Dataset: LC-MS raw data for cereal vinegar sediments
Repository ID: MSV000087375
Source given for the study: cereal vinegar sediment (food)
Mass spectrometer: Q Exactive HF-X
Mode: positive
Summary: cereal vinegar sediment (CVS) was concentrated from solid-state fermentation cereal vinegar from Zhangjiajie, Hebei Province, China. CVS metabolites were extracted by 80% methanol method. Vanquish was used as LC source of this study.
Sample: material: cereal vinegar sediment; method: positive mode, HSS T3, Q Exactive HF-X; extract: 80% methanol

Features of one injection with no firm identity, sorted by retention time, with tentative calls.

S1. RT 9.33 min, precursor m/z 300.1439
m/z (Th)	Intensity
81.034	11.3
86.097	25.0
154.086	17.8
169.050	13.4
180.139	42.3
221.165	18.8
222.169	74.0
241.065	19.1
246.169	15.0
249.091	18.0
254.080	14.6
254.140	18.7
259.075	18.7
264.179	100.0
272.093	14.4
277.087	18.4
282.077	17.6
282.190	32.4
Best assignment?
Ion formula probably C14H22NO6+. This ion alone may not settle the call. Some main peaks are unassigned, so the spectrum may be mixed.

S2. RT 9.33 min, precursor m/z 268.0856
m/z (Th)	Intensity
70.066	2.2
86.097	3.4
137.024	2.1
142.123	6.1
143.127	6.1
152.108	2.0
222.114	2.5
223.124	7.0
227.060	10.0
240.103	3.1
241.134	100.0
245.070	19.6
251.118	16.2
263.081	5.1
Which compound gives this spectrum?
Probably not a sample metabolite as such: calcium adduct ion, CaC12H17N2ONa+. Estimated probability 0.54.

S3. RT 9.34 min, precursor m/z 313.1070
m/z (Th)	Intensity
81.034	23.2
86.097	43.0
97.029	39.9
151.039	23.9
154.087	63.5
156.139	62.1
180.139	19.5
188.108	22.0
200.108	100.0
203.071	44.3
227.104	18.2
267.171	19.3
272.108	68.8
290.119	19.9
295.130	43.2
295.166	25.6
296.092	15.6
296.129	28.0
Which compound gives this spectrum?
Small ions: 156.139 C9H18NO+, 154.087 C8H12NO2+, 97.029 C5H5O2+, 86.097 C5H12N+.

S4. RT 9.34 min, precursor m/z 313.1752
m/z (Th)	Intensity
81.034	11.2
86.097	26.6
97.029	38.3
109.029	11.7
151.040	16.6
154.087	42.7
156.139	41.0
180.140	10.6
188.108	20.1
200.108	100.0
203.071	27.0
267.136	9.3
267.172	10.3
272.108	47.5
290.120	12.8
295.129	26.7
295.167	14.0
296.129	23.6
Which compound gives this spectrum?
C15H25N2O5+; most likely C15H24N2O5 as [M+H]+. No structure assigned. A better scan would help confirm this. Estimated probability 0.70.
Assigned peaks: 81.034: C5H5O+ | 86.097: C5H12N+ | 97.029: C5H5O2+ | 109.029: C6H5O2+ | 151.040: C8H7O3+ (loss of C7H18N2O2) | 154.087: C8H12NO2+ (loss of C7H13NO3) | 156.139: C9H18NO+ (loss of C6H7NO4) | 180.140: C11H18NO+ (loss of C4H7NO4) | 188.108: C12H14NO+ (loss of C3H11NO4) | 200.108: C13H14NO+ (loss of C2H11NO4) | 203.071: C12H11O3+ (loss of C3H14N2O2) | 267.136: C13H19N2O4+ (loss of C2H6O) | 267.172: C14H23N2O3+ (loss of CH2O2) | 295.167: C15H23N2O4+ (loss of H2O)

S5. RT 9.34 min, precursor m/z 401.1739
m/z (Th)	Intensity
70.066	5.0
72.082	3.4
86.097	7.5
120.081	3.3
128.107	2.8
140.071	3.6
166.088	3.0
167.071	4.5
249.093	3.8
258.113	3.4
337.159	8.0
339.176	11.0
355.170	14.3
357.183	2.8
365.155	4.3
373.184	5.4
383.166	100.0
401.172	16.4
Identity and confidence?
Neutral losses: H2O to 383.166, CH2O2 to 355.170. Ranked ion formulas (unconfirmed): C18H29N2O6S+, score 0.78. If right, neutral C18H28N2O6S, [M+H]+. Assuming C18H29N2O6S+: fragments: 383.166 C18H27N2O5S+, 365.155 C18H25N2O4S+, 355.170 C17H27N2O4S+, 339.176 C17H27N2O3S+, 337.159 C17H25N2O3S+, 167.071 C9H11O3+, 86.097 C5H12N+, 70.066 C4H8N+.

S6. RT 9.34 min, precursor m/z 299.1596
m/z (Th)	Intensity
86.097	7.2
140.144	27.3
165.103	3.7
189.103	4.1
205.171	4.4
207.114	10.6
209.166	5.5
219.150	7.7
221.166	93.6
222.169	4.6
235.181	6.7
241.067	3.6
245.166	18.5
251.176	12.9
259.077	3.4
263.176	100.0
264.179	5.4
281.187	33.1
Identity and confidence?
Small ions: 140.144 C9H18N+, 86.097 C5H12N+.

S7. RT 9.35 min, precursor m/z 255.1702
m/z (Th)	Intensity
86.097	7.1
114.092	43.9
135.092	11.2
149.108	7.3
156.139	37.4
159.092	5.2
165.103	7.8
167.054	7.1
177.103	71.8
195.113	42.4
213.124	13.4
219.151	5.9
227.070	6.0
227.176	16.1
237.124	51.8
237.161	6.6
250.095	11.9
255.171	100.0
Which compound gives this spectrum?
Ion formula probably C13H23N2O3+. Estimated probability 0.82.
Assigned peaks: 86.097: C5H12N+ (loss of C8H11NO3) | 114.092: C6H12NO+ (loss of C7H11NO2) | 135.092: C8H11N2+ (loss of C5H12O3) | 149.108: C9H13N2+ (loss of C4H10O3) | 156.139: C9H18NO+ (loss of C4H5NO2) | 159.092: C10H11N2+ (loss of C3H12O3) | 165.103: C9H13N2O+ (loss of C4H10O2) | 177.103: C10H13N2O+ (loss of C3H10O2) | 195.113: C10H15N2O2+ (loss of C3H8O) | 213.124: C10H17N2O3+ (loss of C3H6) | 219.151: C13H19N2O+ (loss of 2 H2O) | 227.176: C12H23N2O2+ (loss of CO) | 237.161: C13H21N2O2+ (loss of H2O) | 255.171: precursor

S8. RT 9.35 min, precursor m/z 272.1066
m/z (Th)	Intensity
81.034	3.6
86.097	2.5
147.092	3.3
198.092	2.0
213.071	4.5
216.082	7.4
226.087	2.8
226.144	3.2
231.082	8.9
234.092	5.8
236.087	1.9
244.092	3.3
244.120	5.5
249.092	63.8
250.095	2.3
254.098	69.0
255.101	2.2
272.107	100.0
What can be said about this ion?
Neutral losses: H2O to 254.098. Small ions: 81.034 C5H5O+.

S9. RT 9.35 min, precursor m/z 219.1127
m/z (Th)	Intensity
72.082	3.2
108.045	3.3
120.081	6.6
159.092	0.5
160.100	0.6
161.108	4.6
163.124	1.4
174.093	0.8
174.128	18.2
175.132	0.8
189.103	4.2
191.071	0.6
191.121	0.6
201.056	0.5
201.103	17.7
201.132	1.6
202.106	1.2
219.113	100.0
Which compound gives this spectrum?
C12H15N2O2+; most likely C12H14N2O2 as [M+H]+. No structure assigned. Estimated probability 0.77.
Assigned peaks: 72.082: C4H10N+ (loss of C8H5NO2) | 108.045: C6H6NO+ (loss of C6H9NO) | 120.081: C8H10N+ (loss of C4H5NO2) | 161.108: C10H13N2+ (loss of C2H2O2) | 163.124: C10H15N2+ (loss of C2O2) | 189.103: C11H13N2O+ (loss of CH2O) | 201.103: C12H13N2O+ (loss of H2O) | 219.113: precursor

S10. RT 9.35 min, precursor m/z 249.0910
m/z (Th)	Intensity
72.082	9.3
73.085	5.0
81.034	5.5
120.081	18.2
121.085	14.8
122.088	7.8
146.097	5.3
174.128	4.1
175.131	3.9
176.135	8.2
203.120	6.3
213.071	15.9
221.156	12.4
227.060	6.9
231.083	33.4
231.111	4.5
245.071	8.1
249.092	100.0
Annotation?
Neutral losses: H2O to 231.083, 2 H2O to 213.071. Small ions: 174.128 C12H16N+, 146.097 C10H12N+, 120.081 C8H10N+, 81.034 C5H5O+, 72.082 C4H10N+.

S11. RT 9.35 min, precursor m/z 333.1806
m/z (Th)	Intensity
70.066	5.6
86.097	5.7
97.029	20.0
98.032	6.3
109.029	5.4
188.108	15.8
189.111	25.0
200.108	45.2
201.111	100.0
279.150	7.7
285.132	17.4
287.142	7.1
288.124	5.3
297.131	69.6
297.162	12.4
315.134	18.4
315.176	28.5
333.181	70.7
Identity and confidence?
Neutral losses: 2 H2O to 297.162. Small ions: 109.029 C6H5O2+, 97.029 C5H5O2+, 86.097 C5H12N+, 70.066 C4H8N+.

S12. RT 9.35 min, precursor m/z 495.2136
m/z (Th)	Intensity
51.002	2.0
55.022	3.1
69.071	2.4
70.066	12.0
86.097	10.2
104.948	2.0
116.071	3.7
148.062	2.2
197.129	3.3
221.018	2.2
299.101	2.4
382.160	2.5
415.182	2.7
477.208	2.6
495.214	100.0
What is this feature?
Small ions: 148.062 C6H6N5+, 116.071 C5H10NO2+, 70.066 C4H8N+.

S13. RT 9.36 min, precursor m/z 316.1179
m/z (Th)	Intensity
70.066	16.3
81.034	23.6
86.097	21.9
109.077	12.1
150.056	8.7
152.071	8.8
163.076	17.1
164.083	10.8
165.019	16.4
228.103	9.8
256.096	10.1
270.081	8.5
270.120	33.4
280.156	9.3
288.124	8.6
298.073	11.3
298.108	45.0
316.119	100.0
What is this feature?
C17H18NO5+; most likely C17H17NO5 as [M+H]+. No structure assigned. Estimated probability 0.81.
Assigned peaks: 70.066: C4H8N+ | 81.034: C5H5O+ | 86.097: C5H12N+ | 150.056: C8H8NO2+ (loss of C9H10O3) | 152.071: C8H10NO2+ (loss of C9H8O3) | 163.076: C10H11O2+ (loss of C7H7NO3) | 165.019: C8H5O4+ (loss of C9H13NO) | 228.103: C14H14NO2+ (loss of C3H4O3) | 288.124: C16H18NO4+ (loss of CO) | 298.108: C17H16NO4+ (loss of H2O) | 316.119: precursor

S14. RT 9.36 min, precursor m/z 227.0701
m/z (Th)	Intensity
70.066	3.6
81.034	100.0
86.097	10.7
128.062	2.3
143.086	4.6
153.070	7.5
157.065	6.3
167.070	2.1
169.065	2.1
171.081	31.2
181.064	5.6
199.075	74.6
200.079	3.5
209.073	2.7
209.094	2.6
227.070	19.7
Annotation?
Neutral losses: CO to 199.075. Small ions: 86.097 C5H12N+, 81.034 C5H5O+.

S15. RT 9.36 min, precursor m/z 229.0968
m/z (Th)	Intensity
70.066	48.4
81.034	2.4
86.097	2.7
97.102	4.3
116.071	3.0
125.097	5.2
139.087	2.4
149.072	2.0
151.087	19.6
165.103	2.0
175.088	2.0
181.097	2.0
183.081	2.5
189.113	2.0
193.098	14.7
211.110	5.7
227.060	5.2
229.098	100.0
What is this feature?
Ion formula probably C13H13N2O2+.

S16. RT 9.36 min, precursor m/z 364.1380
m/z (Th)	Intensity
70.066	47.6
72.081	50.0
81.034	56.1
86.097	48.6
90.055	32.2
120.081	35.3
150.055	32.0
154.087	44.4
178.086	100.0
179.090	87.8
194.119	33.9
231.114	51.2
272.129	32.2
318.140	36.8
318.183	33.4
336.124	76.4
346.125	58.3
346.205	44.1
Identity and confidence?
Small ions: 154.087 C8H12NO2+, 120.081 C8H10N+, 90.055 C3H8NO2+, 86.097 C5H12N+, 81.034 C5H5O+, 72.081 C4H10N+, 70.066 C4H8N+.

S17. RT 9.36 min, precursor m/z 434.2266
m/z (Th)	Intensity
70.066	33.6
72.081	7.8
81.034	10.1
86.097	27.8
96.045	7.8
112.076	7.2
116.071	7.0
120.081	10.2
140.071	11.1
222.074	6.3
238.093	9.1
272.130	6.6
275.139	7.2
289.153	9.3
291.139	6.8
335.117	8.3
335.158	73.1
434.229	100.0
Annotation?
C20H33N3NaO6+; most likely C20H33N3O6 as [M+Na]+. No structure assigned. This ion alone may not settle the call. Estimated probability 0.81.
Assigned peaks: 70.066: C4H8N+ | 72.081: C4H10N+ | 81.034: C5H5O+ | 86.097: C5H12N+ | 96.045: C5H6NO+ | 112.076: C6H10NO+ | 116.071: C5H10NO2+ | 120.081: C8H10N+ | 140.071: C7H10NO2+ | 222.074: C9H13NNaO4+ | 289.153: C14H22N2NaO3+ (loss of C6H11NO3) | 335.158: C15H24N2NaO5+ (loss of C5H9NO) | 434.229: precursor

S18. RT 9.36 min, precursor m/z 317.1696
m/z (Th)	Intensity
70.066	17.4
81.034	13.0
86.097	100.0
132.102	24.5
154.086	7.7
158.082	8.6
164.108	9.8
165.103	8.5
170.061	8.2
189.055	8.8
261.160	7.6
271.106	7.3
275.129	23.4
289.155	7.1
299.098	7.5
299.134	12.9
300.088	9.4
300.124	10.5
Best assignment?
Ion formula probably C14H25N2O6+. A better scan would help confirm this. Estimated probability 0.74.
Assigned peaks: 70.066: C4H8N+ | 81.034: C5H5O+ | 86.097: C5H12N+ | 132.102: C6H14NO2+ (loss of C8H11NO4) | 158.082: C7H12NO3+ (loss of C7H13NO3) | 164.108: C10H14NO+ (loss of C4H11NO5) | 165.103: C9H13N2O+ (loss of C5H12O5) | 170.061: C11H8NO+ (loss of C3H17NO5) | 189.055: C11H9O3+ (loss of C3H16N2O3)

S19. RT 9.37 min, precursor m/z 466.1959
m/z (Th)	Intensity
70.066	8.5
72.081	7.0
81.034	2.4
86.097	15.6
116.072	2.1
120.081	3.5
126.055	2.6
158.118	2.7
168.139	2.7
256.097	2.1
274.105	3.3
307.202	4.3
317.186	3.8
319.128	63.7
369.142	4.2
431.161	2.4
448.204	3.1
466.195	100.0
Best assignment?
Small ions: 120.081 C8H10N+, 86.097 C5H12N+, 72.081 C4H10N+.

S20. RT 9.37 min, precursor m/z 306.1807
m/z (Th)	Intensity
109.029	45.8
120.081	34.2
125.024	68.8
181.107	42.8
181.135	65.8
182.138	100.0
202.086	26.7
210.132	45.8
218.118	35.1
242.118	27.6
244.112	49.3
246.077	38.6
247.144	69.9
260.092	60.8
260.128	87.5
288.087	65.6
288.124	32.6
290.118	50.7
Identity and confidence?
Ion formula probably C16H24N3O3+. This ion alone may not settle the call.

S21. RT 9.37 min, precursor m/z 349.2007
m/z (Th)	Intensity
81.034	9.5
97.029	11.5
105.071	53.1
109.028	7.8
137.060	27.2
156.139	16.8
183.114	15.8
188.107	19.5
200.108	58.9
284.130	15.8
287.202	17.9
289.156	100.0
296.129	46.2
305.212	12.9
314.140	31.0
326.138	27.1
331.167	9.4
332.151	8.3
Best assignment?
Neutral losses: CO2 to 305.212. Small ions: 156.139 C9H18NO+, 109.028 C6H5O2+, 105.071 C8H9+, 97.029 C5H5O2+, 81.034 C5H5O+.

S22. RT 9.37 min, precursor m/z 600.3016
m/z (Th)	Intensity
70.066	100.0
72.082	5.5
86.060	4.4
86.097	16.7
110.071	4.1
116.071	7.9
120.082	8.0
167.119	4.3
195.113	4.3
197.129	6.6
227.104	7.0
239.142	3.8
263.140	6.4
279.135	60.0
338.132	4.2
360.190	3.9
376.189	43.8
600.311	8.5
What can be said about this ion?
Small ions: 120.082 C8H10N+, 116.071 C5H10NO2+, 86.097 C5H12N+, 70.066 C4H8N+.

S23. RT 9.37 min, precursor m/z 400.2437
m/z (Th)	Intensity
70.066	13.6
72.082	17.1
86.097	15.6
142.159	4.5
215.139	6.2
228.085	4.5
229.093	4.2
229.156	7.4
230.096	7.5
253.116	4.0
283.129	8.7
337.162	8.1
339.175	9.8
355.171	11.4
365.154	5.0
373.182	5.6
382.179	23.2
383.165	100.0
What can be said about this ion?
Small ions: 86.097 C5H12N+, 72.082 C4H10N+, 70.066 C4H8N+.

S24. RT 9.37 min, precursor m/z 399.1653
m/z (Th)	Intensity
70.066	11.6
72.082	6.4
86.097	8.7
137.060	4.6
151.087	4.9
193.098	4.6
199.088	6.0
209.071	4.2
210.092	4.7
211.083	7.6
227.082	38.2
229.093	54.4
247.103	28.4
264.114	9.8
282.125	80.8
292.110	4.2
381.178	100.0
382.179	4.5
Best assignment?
C20H23N4O5+; most likely C20H22N4O5 as [M+H]+. No structure assigned.

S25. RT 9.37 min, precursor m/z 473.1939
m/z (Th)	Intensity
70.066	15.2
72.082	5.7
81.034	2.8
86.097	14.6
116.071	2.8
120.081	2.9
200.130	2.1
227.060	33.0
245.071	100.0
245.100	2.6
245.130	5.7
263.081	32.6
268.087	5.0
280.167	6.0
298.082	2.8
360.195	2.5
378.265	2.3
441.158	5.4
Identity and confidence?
Small ions: 86.097 C5H12N+, 72.082 C4H10N+, 70.066 C4H8N+.
